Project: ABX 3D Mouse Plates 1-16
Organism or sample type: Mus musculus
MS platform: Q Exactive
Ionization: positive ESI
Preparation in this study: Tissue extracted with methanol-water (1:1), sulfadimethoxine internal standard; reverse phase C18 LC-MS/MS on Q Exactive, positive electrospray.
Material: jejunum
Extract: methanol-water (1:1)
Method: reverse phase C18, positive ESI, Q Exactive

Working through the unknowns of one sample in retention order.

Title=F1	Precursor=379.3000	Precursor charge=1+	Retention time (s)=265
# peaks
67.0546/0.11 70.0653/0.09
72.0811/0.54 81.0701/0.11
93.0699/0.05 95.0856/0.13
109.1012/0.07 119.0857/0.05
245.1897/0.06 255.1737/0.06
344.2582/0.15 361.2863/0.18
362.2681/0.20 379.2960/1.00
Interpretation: Low-mass fragments fit 119.0857 C9H11+, 109.1012 C8H13+, 95.0856 C7H11+, 93.0699 C7H9+, 81.0701 C6H9+, 72.0811 C4H10N+, 70.0653 C4H8N+, 67.0546 C5H7+. No confident formula. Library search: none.

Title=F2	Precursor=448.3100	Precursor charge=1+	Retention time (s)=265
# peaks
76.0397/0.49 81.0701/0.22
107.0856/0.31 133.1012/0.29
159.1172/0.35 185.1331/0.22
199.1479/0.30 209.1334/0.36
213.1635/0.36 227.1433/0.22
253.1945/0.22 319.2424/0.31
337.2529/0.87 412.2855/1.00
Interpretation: Low-mass fragments fit 159.1172 C12H15+, 133.1012 C10H13+, 107.0856 C8H11+, 81.0701 C6H9+, 76.0397 C2H6NO2+. No confident formula. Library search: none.

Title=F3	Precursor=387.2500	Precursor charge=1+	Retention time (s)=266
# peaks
81.0702/0.12 [C6H9+] 85.0287/0.22 [C4H5O2+]
93.0703/0.08 [C7H9+] 95.0856/0.14 [C7H11+]
119.0858/0.07 [C9H11+] 147.1174/0.08 [C11H15+]
213.1279/0.07 [C15H17O+] 223.1493/0.08 [C17H19+]
227.1431/0.08 [C16H19O+] 323.2386/0.12 [C23H31O+ loss of CH2O2 + H2O]
333.2229/0.32 [C24H29O+ loss of 3 H2O] 351.2324/0.67 [C24H31O2+ loss of 2 H2O]
369.2415/0.60 [C24H33O3+ loss of H2O] 387.2536/1.00 [precursor]
Interpretation: Best ion formula, uncertain: C24H35O4+. Estimated probability 0.80.
Candidates, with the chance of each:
Bufalin, CC12CCC(O)CC1CCC1C2CCC2(C)C(c3ccc(=O)oc3)CCC12O as [M+H]+ (0.19)
12alpha-hydroxy-3-oxochola-4,6-dien-24-oate, CC(CCC(=O)O)C1CCC2C3C=CC4=CC(=O)CCC4(C)C3CC(O)C12C as [M+H]+ (0.14)
2beta,3beta-Dihydroxy-6-oxo-5alpha-chol-7-en-24-oic acid, CC(CCC(=O)O)C1CCC2C3=CC(=O)C4CC(O)C(O)CC4(C)C3CCC21C as [M+H-H2O]+ (0.10)
3alpha,12alpha-Dihydroxy-6-oxo-5beta-chol-7-en-24-oic Acid, CC(CCC(=O)O)C1CCC2C3=CC(=O)C4CC(O)CCC4(C)C3CC(O)C21C as [M+H-H2O]+ (0.04)
none of these (0.53)

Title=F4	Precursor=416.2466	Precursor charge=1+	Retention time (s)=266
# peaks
67.0546/0.23 [C5H7+] 71.0859/0.38 [C5H11+]
81.0701/0.26 [C6H9+] 83.0857/0.32 [C6H11+]
95.0857/0.37 [C7H11+] 97.1013/0.77 [C7H13+]
99.0806/0.38 [C6H11O+] 107.0858/0.39 [C8H11+]
122.0272/0.82 [C3H8NO2S+] 125.0963/0.94 [C8H13O+]
151.1119/0.23 [C10H15O+] 189.1122/1.00 [C9H17O4+]
230.1219/0.30 [C11H20NO2S+] 277.2161/0.67 [C18H29O2+]
Interpretation: Likely formula C21H37NO5S ([M+H]+, ion C21H38NO5S+). Estimated probability 0.71.
Candidates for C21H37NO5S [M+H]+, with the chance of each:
CCCCCC=CC(CC(=O)CCCCCCCC(=O)O)SCC(N)C(=O)O (in silico) (0.15)
none of these (0.85)

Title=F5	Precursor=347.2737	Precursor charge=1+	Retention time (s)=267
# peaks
83.0857/0.05 [C6H11+] 95.0856/0.08 [C7H11+]
121.1021/0.04 [C9H13+] 159.1169/0.04 [C12H15+]
169.1007/0.04 [C13H13+] 211.1499/0.03
213.8212/0.03 239.1800/0.08 [C18H23+]
251.1814/0.06 263.1786/0.04 [C20H23+ loss of C6H12]
265.1955/0.25 [C20H25+ loss of C6H10] 279.2109/0.07 [C21H27+ loss of C5H8]
291.2097/0.13 [C22H27+ loss of C4H8] 347.2740/1.00 [precursor]
Interpretation: Best ion formula, uncertain: C26H35+. A better scan would help confirm this. Estimated probability 0.79.

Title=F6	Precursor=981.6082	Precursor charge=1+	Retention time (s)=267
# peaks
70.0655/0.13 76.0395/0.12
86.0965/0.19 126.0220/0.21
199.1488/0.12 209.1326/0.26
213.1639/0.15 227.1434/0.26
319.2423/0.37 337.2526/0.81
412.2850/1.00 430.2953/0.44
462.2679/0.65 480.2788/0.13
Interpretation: Low-mass fragments fit 86.0965 C5H12N+, 76.0395 C2H6NO2+, 70.0655 C4H8N+. No confident formula. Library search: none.

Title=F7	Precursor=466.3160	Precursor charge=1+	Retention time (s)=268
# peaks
76.0395/0.29 [C2H6NO2+] 81.0700/0.30 [C6H9+]
107.0857/0.29 [C8H11+] 126.0220/1.00
128.0179/0.54 133.1014/0.26 [C10H13+]
159.1170/0.26 [C12H15+] 161.1328/0.26 [C12H17+]
201.1641/0.32 [C15H21+] 209.1326/0.35 [C16H17+]
319.2421/0.38 [C24H31+] 337.2525/0.52 [C24H33O+]
338.2563/0.30 412.2850/0.75 [C26H38NO3+ loss of 3 H2O]
Interpretation: Ion formula C26H44NO6+; adduct and structure open. Class: Steroids and steroid derivatives. Estimated probability 1.00.

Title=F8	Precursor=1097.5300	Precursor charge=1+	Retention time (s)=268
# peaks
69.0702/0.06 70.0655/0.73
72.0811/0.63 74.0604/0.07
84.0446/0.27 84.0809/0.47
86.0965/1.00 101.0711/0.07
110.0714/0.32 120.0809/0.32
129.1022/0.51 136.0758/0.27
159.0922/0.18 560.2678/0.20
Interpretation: Low-mass fragments fit 159.0922 C10H11N2+, 136.0758 C8H10NO+, 120.0809 C8H10N+, 110.0714 C5H8N3+, 101.0711 C4H9N2O+, 86.0965 C5H12N+, 84.0809 C5H10N+, 84.0446 C4H6NO+, 74.0604 C3H8NO+, 72.0811 C4H10N+, 70.0655 C4H8N+, 69.0702 C5H9+. No confident formula. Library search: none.

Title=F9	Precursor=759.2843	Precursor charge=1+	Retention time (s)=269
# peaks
70.0655/0.28 [C4H8N+] 72.0811/0.23 [C4H10N+]
84.0445/0.12 [C4H6NO+] 84.0809/0.16 [C5H10N+]
86.0966/0.32 [C5H12N+] 110.0714/0.09 [C5H8N3+]
120.0811/0.13 [C8H10N+] 129.1025/0.16
136.0755/0.04 297.1233/1.00 [C17H17N2O3+]
298.1281/0.08 299.1396/0.10 [C17H19N2O3+]
583.2550/0.47 [C33H35N4O6+] 584.2595/0.07
Interpretation: Likely formula C39H42N4O12 ([M+H]+, ion C39H43N4O12+). Class: Tetrapyrroles and derivatives. A better scan would help confirm this. Estimated probability 0.74.

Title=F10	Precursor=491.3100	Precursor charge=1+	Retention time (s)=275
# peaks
69.0704/0.07 [C5H9+] 72.0810/0.07 [C4H10N+]
84.0809/1.00 [C5H10N+] 86.0964/0.09 [C5H12N+]
100.1120/0.08 [C6H14N+] 128.0707/0.16 [C6H10NO2+]
128.1072/0.10 [C7H14NO+] 130.0861/0.43 [C6H12NO2+]
166.1593/0.08 [C11H20N+] 183.1861/0.21 [C11H23N2+]
255.1706/0.33 [C13H23N2O3+] 405.2392/0.10 [C22H33N2O5+ loss of C5H10O]
473.3020/0.95 [C27H41N2O5+ loss of H2O] 474.3042/0.08
Interpretation: Best ion formula, uncertain: C27H43N2O6+. Estimated probability 0.77.

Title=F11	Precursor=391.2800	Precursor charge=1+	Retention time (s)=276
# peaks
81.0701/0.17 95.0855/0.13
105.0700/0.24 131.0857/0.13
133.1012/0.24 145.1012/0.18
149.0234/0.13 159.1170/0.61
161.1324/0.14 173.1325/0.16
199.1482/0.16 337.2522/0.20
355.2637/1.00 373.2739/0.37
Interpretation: Low-mass fragments fit 173.1325 C13H17+, 161.1324 C12H17+, 159.1170 C12H15+, 145.1012 C11H13+, 133.1012 C10H13+, 131.0857 C10H11+, 105.0700 C8H9+, 95.0855 C7H11+, 81.0701 C6H9+. No confident formula. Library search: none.

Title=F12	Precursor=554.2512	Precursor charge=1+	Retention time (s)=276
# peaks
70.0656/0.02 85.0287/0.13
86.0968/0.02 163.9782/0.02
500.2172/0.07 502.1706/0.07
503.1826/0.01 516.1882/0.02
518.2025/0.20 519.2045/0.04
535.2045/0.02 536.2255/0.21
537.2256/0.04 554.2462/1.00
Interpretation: Mass differences fit NH3 to 537.2256. Low-mass fragments fit 86.0968 C5H12N+, 85.0287 C4H5O2+, 70.0656 C4H8N+. No confident formula. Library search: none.

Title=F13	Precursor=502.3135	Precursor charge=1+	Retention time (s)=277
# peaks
86.0964/0.02 [C5H12N+] 95.0855/0.04 [C7H11+]
106.0499/0.04 [C3H8NO3+] 126.0218/0.06
135.1162/0.02 [C10H15+] 148.0039/0.16
159.1166/0.04 [C12H15+] 161.1325/0.02 [C12H17+]
228.0478/0.06 [C7H11NNaO6+] 327.1152/0.05
413.2664/0.10 [C24H38NaO4+ loss of C3H7NO2] 465.2858/0.02
484.3051/0.05 [C27H43NNaO5+ loss of H2O] 502.3141/1.00 [precursor]
Interpretation: [M+Na]+ of C27H45NO6; probably Ala-CA, CC(NC(=O)CCC(C)C1CCC2C3C(O)CC4CC(O)CCC4(C)C3CC(O)C12C)C(=O)O or a near isomer. Estimated probability 0.77.
Candidates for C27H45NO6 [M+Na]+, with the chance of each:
Ala-CA, CC(NC(=O)CCC(C)C1CCC2C3C(O)CC4CC(O)CCC4(C)C3CC(O)C12C)C(=O)O (0.10)
none of these (0.90)

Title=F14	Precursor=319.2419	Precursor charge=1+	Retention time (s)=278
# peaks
91.0543/0.03 [C7H7+] 119.0855/0.03 [C9H11+]
121.1011/0.03 [C9H13+] 145.1017/0.05 [C11H13+]
159.1173/0.06 [C12H15+] 165.0918/0.03
171.1176/0.02 [C13H15+] 209.1326/0.37 [C16H17+]
211.1484/0.07 [C16H19+] 223.1482/0.10 [C17H19+ loss of C7H12]
237.1650/0.06 [C18H21+ loss of C6H10] 249.1639/0.05 [C19H21+ loss of C5H10]
263.1804/0.07 [C20H23+ loss of C4H8] 319.2425/1.00 [precursor]
Interpretation: Best ion formula, uncertain: C24H31+. Estimated probability 0.69.

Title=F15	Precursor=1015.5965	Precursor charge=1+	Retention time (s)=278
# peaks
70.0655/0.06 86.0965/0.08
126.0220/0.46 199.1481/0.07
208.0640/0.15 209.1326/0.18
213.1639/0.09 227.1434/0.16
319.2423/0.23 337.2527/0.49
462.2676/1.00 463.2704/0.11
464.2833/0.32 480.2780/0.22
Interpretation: Low-mass fragments fit 86.0965 C5H12N+, 70.0655 C4H8N+. No confident formula. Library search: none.

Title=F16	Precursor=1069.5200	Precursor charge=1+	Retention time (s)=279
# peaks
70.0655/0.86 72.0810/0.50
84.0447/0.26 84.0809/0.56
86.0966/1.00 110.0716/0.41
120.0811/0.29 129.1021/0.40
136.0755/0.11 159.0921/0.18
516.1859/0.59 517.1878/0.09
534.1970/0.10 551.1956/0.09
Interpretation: Low-mass fragments fit 159.0921 C10H11N2+, 120.0811 C8H10N+, 86.0966 C5H12N+, 84.0809 C5H10N+, 84.0447 C4H6NO+, 72.0810 C4H10N+, 70.0655 C4H8N+. No confident formula. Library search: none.

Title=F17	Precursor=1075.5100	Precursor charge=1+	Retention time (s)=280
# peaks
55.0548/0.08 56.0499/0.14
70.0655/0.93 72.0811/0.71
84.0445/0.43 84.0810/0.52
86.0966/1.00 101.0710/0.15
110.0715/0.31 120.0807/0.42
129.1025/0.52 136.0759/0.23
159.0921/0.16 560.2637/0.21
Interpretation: Low-mass fragments fit 159.0921 C10H11N2+, 136.0759 C8H10NO+, 120.0807 C8H10N+, 110.0715 C5H8N3+, 101.0710 C4H9N2O+, 86.0966 C5H12N+, 84.0810 C5H10N+, 84.0445 C4H6NO+, 72.0811 C4H10N+, 70.0655 C4H8N+, 56.0499 C3H6N+, 55.0548 C4H7+. No confident formula. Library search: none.

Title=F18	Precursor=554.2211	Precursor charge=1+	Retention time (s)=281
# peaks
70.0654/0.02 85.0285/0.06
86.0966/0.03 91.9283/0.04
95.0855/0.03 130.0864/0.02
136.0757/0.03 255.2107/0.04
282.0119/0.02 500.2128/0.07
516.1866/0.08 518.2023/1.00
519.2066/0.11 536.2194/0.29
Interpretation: Mass differences fit 2 H2O to 518.2023. Low-mass fragments fit 85.0285 C4H5O2+. Tentative formulas, best first: C30H36NO7S+, score 0.48. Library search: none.

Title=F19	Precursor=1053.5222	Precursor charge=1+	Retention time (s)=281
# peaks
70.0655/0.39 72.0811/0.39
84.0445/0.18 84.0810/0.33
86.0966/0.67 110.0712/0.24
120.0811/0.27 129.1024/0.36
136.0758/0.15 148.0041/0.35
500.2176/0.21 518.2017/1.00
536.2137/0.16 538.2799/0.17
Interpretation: Low-mass fragments fit 136.0758 C8H10NO+, 120.0811 C8H10N+, 110.0712 C5H8N3+, 86.0966 C5H12N+, 84.0810 C5H10N+, 84.0445 C4H6NO+, 72.0811 C4H10N+, 70.0655 C4H8N+. No confident formula. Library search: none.

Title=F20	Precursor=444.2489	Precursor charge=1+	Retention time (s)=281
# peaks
84.0446/0.13 [C4H6NO+] 90.0550/0.21 [C3H8NO2+]
120.0811/0.09 [C8H10N+] 122.0602/0.30 [C7H8NO+]
130.0500/0.28 [C5H8NO3+] 138.0915/1.00 [C8H12NO+]
140.1070/0.14 [C8H14NO+] 148.0607/0.19 [C5H10NO4+]
207.1494/0.16 [C12H19N2O+] 251.1758/0.60 [C14H23N2O2+]
279.1706/0.15 [C15H23N2O3+] 337.2527/0.15 [C22H31N3+•]
426.3010/0.17 444.2502/0.22 [precursor]
Interpretation: Best ion formula, uncertain: C24H34N3O5+. Another ion of the same compound would help confirm this. Estimated probability 0.50.

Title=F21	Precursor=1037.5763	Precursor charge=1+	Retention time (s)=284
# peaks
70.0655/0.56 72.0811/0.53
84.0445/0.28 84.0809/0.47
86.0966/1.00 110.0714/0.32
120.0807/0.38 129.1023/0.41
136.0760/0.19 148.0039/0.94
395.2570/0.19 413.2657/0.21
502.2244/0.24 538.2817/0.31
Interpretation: Low-mass fragments fit 136.0760 C8H10NO+, 120.0807 C8H10N+, 110.0714 C5H8N3+, 86.0966 C5H12N+, 84.0809 C5H10N+, 84.0445 C4H6NO+, 72.0811 C4H10N+, 70.0655 C4H8N+. No confident formula. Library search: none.

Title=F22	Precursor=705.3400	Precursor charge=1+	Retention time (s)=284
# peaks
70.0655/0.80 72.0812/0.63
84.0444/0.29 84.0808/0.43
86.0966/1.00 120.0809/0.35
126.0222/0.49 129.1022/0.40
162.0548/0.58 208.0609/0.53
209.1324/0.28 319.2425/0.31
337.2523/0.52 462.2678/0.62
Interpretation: Low-mass fragments fit 120.0809 C8H10N+, 86.0966 C5H12N+, 84.0808 C5H10N+, 84.0444 C4H6NO+, 72.0812 C4H10N+, 70.0655 C4H8N+. No confident formula. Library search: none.

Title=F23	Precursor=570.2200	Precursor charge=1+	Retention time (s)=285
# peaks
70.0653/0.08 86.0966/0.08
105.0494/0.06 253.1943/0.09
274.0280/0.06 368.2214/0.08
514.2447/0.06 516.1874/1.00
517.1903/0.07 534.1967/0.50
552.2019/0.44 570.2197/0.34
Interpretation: Mass differences fit 3 H2O to 516.1874. Low-mass fragments fit 86.0966 C5H12N+, 70.0653 C4H8N+. No confident formula. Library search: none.

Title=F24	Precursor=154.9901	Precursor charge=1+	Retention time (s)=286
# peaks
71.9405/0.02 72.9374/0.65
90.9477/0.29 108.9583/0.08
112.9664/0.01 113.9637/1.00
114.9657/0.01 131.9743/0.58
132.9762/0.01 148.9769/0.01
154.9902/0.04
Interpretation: Likely inorganic or metal-containing ion. Estimated probability 0.80.

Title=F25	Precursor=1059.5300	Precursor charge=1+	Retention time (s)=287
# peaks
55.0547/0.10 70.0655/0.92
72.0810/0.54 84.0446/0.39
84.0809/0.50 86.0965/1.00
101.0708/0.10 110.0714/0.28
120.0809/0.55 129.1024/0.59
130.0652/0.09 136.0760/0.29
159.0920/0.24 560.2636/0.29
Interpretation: Low-mass fragments fit 159.0920 C10H11N2+, 136.0760 C8H10NO+, 130.0652 C9H8N+, 120.0809 C8H10N+, 110.0714 C5H8N3+, 101.0708 C4H9N2O+, 86.0965 C5H12N+, 84.0809 C5H10N+, 84.0446 C4H6NO+, 72.0810 C4H10N+, 70.0655 C4H8N+, 55.0547 C4H7+. No confident formula. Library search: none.

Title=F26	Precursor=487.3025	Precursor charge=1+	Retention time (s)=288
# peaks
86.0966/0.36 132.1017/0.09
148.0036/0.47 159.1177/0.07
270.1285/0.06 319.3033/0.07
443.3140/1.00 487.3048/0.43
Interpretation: Mass differences fit CO2 to 443.3140. Low-mass fragments fit 86.0966 C5H12N+. No confident formula. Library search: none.

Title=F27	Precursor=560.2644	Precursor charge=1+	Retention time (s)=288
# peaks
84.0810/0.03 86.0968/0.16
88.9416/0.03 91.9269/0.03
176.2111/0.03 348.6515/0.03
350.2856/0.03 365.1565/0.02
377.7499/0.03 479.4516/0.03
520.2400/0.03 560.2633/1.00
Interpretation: Low-mass fragments fit 86.0968 C5H12N+, 84.0810 C5H10N+. No confident formula. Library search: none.

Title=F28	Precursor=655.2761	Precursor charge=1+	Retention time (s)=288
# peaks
56.0499/0.04 [C3H6N+] 70.0654/0.29 [C4H8N+]
72.0810/0.29 [C4H10N+] 84.0445/0.06 [C4H6NO+]
84.0809/0.22 [C5H10N+] 86.0965/0.46 [C5H12N+]
110.0717/0.08 [C5H8N3+] 120.0811/0.10 [C8H10N+]
129.1026/0.10 133.0158/0.04
136.0760/0.05 [C8H10NO+] 205.9946/0.06
549.6004/0.05 655.2742/1.00 [precursor]
Interpretation: Best ion formula, uncertain: C36H39N4O8+. A better scan would help confirm this. Estimated probability 0.75.

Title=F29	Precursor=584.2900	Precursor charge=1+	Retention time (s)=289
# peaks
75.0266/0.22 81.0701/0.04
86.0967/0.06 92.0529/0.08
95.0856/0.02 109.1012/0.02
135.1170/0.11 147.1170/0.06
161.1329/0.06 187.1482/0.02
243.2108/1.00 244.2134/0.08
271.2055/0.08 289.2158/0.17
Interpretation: Low-mass fragments fit 161.1329 C12H17+, 147.1170 C11H15+, 135.1170 C10H15+, 86.0967 C5H12N+. Tentative formulas, best first: C29H46NO9S+, score 0.09. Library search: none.
